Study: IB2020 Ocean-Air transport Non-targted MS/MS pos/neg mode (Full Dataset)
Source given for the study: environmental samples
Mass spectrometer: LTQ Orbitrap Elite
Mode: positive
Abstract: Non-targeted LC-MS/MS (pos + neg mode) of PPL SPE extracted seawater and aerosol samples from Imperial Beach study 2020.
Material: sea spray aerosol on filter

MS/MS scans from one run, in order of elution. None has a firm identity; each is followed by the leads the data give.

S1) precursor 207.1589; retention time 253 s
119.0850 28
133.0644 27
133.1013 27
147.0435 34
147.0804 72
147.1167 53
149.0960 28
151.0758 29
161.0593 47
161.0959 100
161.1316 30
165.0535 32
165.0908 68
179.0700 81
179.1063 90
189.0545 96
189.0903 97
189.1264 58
Ion formula C10H23O4+; adduct and structure open. This scan alone may not settle the call.

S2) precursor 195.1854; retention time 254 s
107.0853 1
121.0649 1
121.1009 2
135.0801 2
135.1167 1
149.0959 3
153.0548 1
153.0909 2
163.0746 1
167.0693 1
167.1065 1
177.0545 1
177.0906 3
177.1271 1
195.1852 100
Fragments with one fitting formula: 135.1167 C10H15+, 121.1009 C9H13+, 107.0853 C8H11+. Formula: undetermined. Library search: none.

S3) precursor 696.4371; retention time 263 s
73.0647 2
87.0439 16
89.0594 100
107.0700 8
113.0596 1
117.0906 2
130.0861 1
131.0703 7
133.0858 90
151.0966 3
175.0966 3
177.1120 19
[M+NH4]+ of C30H62O16, probably HO-PEG15-OH, OCCOCCOCCOCCOCCOCCOCCOCCOCCOCCOCCOCCOCCOCCOCCO. (p = 0.89).
Candidates for C30H62O16 [M+NH4]+, with the chance of each: HO-PEG15-OH, OCCOCCOCCOCCOCCOCCOCCOCCOCCOCCOCCOCCOCCOCCOCCO: 0.89 | not listed: 0.11
Peaks: m/z 177.1120 C8H17O4+ | m/z 133.0858 C6H13O3+ | m/z 131.0703 C6H11O3+ | m/z 107.0700 C4H11O3+ | m/z 89.0594 C4H9O2+ | m/z 87.0439 C4H7O2+

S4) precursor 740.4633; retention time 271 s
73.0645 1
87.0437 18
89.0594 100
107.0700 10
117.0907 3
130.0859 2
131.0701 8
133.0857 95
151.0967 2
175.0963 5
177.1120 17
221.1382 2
[M+NH4]+ of C32H66O17, probably HO-PEG16-OH, OCCOCCOCCOCCOCCOCCOCCOCCOCCOCCOCCOCCOCCOCCOCCOCCO. (p = 0.84).
Candidates for C32H66O17 [M+NH4]+, with the chance of each: HO-PEG16-OH, OCCOCCOCCOCCOCCOCCOCCOCCOCCOCCOCCOCCOCCOCCOCCOCCO: 0.84 | not listed: 0.16
Peaks: m/z 177.1120 C8H17O4+ | m/z 175.0963 C8H15O4+ | m/z 133.0857 C6H13O3+ | m/z 131.0701 C6H11O3+ | m/z 107.0700 C4H11O3+ | m/z 89.0594 C4H9O2+ | m/z 87.0437 C4H7O2+

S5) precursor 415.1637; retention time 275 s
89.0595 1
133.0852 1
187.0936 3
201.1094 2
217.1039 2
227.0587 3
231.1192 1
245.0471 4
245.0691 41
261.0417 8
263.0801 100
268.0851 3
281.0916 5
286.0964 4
Reads as metal adduct ion. (p = 0.54)

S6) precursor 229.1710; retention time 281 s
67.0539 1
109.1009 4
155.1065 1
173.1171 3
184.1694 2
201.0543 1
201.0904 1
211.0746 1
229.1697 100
Fragments with one fitting formula: 109.1009 C8H13+, 67.0539 C5H7+. Formula: undetermined. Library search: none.

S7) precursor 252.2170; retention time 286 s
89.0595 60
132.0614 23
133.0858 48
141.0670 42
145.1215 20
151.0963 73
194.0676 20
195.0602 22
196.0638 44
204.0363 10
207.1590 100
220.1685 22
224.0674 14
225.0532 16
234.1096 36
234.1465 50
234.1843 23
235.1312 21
C12H30NO4+; most likely C12H26O4 as [M+NH4]+. No structure assigned.

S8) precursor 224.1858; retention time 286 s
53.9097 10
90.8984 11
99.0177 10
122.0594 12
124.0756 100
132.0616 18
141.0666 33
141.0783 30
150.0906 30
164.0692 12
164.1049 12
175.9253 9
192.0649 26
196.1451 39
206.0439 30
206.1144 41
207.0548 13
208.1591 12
Formula: undetermined. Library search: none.

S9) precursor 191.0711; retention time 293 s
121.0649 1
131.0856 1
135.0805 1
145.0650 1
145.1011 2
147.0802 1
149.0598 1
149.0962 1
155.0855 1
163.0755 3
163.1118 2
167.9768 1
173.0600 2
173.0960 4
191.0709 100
Tentative composition C11H11O3+. (p = 0.82).
Peaks: m/z 191.0709 C11H11O3+ precursor | m/z 173.0600 C11H9O2+ (loss of H2O) | m/z 163.0755 C10H11O2+ (loss of CO) | m/z 149.0598 C9H9O2+ (loss of C2H2O) | m/z 147.0802 C10H11O+ (loss of CO2) | m/z 145.0650 C10H9O+ (loss of CH2O2) | m/z 135.0805 C9H11O+ (loss of C2O2) | m/z 121.0649 C8H9O+ (loss of C3H2O2)

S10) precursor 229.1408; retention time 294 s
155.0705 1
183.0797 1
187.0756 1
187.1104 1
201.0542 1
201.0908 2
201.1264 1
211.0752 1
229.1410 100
Ion formula C10H22NaO4+; adduct and structure open. This ion alone may not settle the call.

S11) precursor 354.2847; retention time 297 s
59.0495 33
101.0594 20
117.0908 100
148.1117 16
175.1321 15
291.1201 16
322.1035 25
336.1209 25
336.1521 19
C17H40NO6+; most likely C17H36O6 as [M+NH4]+. No structure assigned. This scan alone may not settle the call. (p = 0.88).
Candidates for C17H36O6 [M+NH4]+, with the chance of each: CCOCC(C)OCC(C)OCC(C)OCC(C)OCC(C)O: 0.15 | CCOC(C)COC(C)COC(C)COC(C)COC(C)CO: 0.11 | not listed: 0.74
Peaks: m/z 175.1321 C9H19O3+ (loss of C8H21NO3) | m/z 117.0908 C6H13O2+ | m/z 101.0594 C5H9O2+ | m/z 59.0495 C3H7O+

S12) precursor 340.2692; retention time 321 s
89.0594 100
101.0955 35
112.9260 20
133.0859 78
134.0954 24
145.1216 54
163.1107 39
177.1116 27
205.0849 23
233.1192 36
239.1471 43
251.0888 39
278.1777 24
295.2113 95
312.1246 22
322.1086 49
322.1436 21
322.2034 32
Tentative composition C16H38NO6+. (p = 0.73).
Peaks: m/z 295.2113 C14H31O6+ (loss of C2H7N) | m/z 177.1116 C8H17O4+ (loss of C8H21NO2) | m/z 163.1107 C11H15O+ (loss of C5H23NO5) | m/z 145.1216 C8H17O2+ (loss of C8H21NO4) | m/z 133.0859 C6H13O3+ | m/z 101.0955 C6H13O+ | m/z 89.0594 C4H9O2+

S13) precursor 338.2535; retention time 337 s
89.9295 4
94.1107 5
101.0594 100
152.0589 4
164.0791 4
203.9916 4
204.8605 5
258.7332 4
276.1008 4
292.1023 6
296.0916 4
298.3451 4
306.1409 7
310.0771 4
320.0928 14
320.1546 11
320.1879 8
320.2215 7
Tentative composition C16H36NO6+. This ion alone may not settle the call. (p = 0.51).
Peaks: m/z 101.0594 C5H9O2+

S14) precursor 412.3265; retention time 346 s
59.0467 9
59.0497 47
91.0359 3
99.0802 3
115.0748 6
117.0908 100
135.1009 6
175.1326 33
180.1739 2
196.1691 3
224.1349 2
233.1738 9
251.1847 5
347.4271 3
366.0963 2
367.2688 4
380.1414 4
C20H46NO7+; most likely C20H42O7 as [M+NH4]+. No structure assigned. Class: Organooxygen compounds. (p = 0.86).
Candidates for C20H42O7 [M+NH4]+, with the chance of each: CCOC(C)COC(C)COC(C)COC(C)COC(C)COC(C)CO: 0.34 | CCOCC(C)OCC(C)OCC(C)OCC(C)OCC(C)OCC(C)O: 0.25 | not listed: 0.41
Peaks: m/z 251.1847 C12H27O5+ (loss of C8H19NO2) | m/z 175.1326 C9H19O3+ | m/z 135.1009 C6H15O3+ | m/z 117.0908 C6H13O2+ | m/z 115.0748 C6H11O2+ | m/z 59.0497 C3H7O+

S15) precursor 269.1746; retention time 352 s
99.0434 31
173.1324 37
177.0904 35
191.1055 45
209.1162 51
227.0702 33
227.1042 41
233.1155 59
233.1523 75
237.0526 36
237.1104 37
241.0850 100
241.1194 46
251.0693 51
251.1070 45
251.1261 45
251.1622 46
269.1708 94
Ion formula C15H25O4+; adduct and structure open. This scan alone may not settle the call.

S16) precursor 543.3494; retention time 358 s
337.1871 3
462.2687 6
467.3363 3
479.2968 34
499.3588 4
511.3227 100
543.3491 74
Neutral losses: CH4O to 511.3227. Formula: undetermined. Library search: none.

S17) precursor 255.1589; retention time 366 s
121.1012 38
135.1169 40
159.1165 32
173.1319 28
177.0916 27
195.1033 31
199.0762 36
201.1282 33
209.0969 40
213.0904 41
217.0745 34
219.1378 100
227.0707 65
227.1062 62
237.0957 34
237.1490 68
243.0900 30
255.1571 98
Tentative composition C14H23O4+. This scan alone may not settle the call.

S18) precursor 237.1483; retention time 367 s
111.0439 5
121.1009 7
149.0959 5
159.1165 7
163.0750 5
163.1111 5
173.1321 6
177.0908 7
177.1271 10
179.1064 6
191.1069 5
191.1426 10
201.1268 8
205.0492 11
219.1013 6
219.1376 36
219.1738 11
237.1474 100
C14H21O3+; most likely C14H20O3 as [M+H]+. No structure assigned. (p = 0.72).
Peaks: m/z 237.1474 C14H21O3+ precursor | m/z 219.1376 C14H19O2+ (loss of H2O) | m/z 201.1268 C14H17O+ (loss of 2 H2O) | m/z 191.1426 C13H19O+ (loss of CH2O2) | m/z 191.1069 C12H15O2+ (loss of C2H6O) | m/z 179.1064 C11H15O2+ (loss of C3H6O) | m/z 177.1271 C12H17O+ (loss of C2H4O2) | m/z 177.0908 C11H13O2+ (loss of C3H8O) | m/z 173.1321 C13H17+ (loss of CH2O2 + H2O) | m/z 163.1111 C11H15O+ (loss of C3H6O2) | m/z 163.0750 C10H11O2+ (loss of C4H10O) | m/z 159.1165 C12H15+ (loss of C2H6O3) | m/z 149.0959 C10H13O+ (loss of C4H8O2) | m/z 121.1009 C9H13+ (loss of C5H8O3) | m/z 111.0439 C6H7O2+ (loss of C8H14O)

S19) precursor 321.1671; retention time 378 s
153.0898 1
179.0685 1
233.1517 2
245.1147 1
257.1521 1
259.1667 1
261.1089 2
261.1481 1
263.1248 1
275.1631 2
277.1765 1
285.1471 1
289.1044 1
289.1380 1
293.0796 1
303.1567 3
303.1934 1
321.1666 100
Tentative composition C16H26NaO5+. (p = 0.59).
Peaks: m/z 321.1666 C16H26NaO5+ precursor | m/z 303.1567 C16H24NaO4+ (loss of H2O) | m/z 277.1765 C15H26NaO3+ (loss of CO2) | m/z 263.1248 C13H20NaO4+ (loss of C3H6O) | m/z 261.1481 C16H21O3+ (loss of H5NaO2) | m/z 261.1089 C13H18NaO4+ (loss of C3H8O) | m/z 259.1667 C15H24NaO2+ (loss of CH2O3) | m/z 245.1147 C13H18NaO3+ (loss of C3H8O2) | m/z 153.0898 C9H13O2+ (loss of C7H13NaO3)

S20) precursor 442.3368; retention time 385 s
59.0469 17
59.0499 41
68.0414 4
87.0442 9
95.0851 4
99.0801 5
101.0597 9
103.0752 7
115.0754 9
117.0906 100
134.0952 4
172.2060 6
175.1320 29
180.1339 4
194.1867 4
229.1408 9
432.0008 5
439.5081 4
Likely PPG (7), CC(O)COC(C)COC(C)COC(C)COC(C)COC(C)COC(C)CO or a close isomer (C21H44O8, [M+NH4]+). Class: Organooxygen compounds. (p = 0.87).
Candidates for C21H44O8 [M+NH4]+, with the chance of each: PPG (7), CC(O)COC(C)COC(C)COC(C)COC(C)COC(C)COC(C)CO: 0.48 | CC(O)COCC(C)OCC(C)OCC(C)OCC(C)OCC(C)OCC(C)O: 0.06 | not listed: 0.46
Peaks: m/z 175.1320 C9H19O3+ | m/z 172.2060 C11H26N+ | m/z 117.0906 C6H13O2+ | m/z 115.0754 C6H11O2+ | m/z 103.0752 C5H11O2+ | m/z 101.0597 C5H9O2+ | m/z 99.0801 C6H11O+ | m/z 95.0851 C7H11+ | m/z 87.0442 C4H7O2+ | m/z 59.0499 C3H7O+

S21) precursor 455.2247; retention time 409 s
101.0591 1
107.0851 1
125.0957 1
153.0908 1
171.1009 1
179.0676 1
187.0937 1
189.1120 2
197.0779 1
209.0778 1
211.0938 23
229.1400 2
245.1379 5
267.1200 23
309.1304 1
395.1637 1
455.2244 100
Tentative composition C21H36NaO9+.
Peaks: m/z 455.2244 C21H36NaO9+ precursor | m/z 309.1304 C14H22NaO6+ (loss of C7H14O3) | m/z 267.1200 C12H20NaO5+ (loss of C9H16O4) | m/z 245.1379 C12H21O5+ | m/z 229.1400 C10H22NaO4+ | m/z 211.0938 C9H16NaO4+ | m/z 189.1120 C9H17O4+

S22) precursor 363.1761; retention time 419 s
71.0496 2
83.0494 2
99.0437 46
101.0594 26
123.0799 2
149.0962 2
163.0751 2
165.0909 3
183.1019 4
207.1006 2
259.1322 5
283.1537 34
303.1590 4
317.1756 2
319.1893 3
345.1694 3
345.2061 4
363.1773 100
Tentative composition C18H28NaO6+. This scan alone may not settle the call. (p = 0.77).
Peaks: m/z 363.1773 C18H28NaO6+ precursor | m/z 303.1590 C18H23O4+ (loss of H5NaO2) | m/z 283.1537 C15H23O5+ (loss of C3H5NaO) | m/z 259.1322 C16H19O3+ (loss of C2H9NaO3) | m/z 207.1006 C12H15O3+ (loss of C6H13NaO3) | m/z 183.1019 C10H15O3+ (loss of C8H13NaO3) | m/z 165.0909 C10H13O2+ (loss of C8H15NaO4) | m/z 163.0751 C10H11O2+ | m/z 149.0962 C10H13O+ | m/z 123.0799 C8H11O+ | m/z 101.0594 C5H9O2+ | m/z 99.0437 C5H7O2+ | m/z 83.0494 C5H7O+ | m/z 71.0496 C4H7O+

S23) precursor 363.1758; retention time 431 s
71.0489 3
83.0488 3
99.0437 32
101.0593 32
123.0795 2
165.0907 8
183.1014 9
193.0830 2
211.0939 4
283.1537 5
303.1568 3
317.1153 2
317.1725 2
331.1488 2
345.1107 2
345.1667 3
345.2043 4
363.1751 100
Tentative composition C18H28NaO6+. This scan alone may not settle the call. (p = 0.62).
Peaks: m/z 363.1751 C18H28NaO6+ precursor | m/z 345.1667 C18H26NaO5+ (loss of H2O) | m/z 317.1725 C17H26NaO4+ (loss of CH2O2) | m/z 303.1568 C16H24NaO4+ (loss of C2H4O2) | m/z 283.1537 C15H23O5+ (loss of C3H5NaO) | m/z 211.0939 C9H16NaO4+ (loss of C9H12O2) | m/z 193.0830 C9H14NaO3+ (loss of C9H14O3) | m/z 183.1014 C10H15O3+ (loss of C8H13NaO3) | m/z 165.0907 C10H13O2+ (loss of C8H15NaO4) | m/z 123.0795 C8H11O+ | m/z 101.0593 C5H9O2+ | m/z 99.0437 C5H7O2+ | m/z 83.0488 C5H7O+ | m/z 71.0489 C4H7O+

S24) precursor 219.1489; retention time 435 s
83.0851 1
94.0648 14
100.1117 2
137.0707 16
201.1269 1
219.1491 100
[M+H]+ of C13H18N2O, probably 1-cyclohexyl-3-phenylurea, O=C(Nc1ccccc1)NC1CCCCC1. (p = 0.76).
Candidates for C13H18N2O [M+H]+, with the chance of each: 1-cyclohexyl-3-phenylurea, O=C(Nc1ccccc1)NC1CCCCC1: 0.76 | not listed: 0.24
Peaks: m/z 219.1491 C13H19N2O+ precursor | m/z 137.0707 C7H9N2O+ (loss of C6H10) | m/z 100.1117 C6H14N+ (loss of C7H5NO) | m/z 94.0648 C6H8N+ (loss of C7H11NO) | m/z 83.0851 C6H11+ (loss of C7H8N2O)

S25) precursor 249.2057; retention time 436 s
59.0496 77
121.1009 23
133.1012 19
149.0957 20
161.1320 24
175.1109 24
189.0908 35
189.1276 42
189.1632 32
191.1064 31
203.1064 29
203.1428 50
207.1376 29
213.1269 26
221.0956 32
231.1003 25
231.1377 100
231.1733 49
Tentative composition C13H29O4+. The call may need more than this one scan.
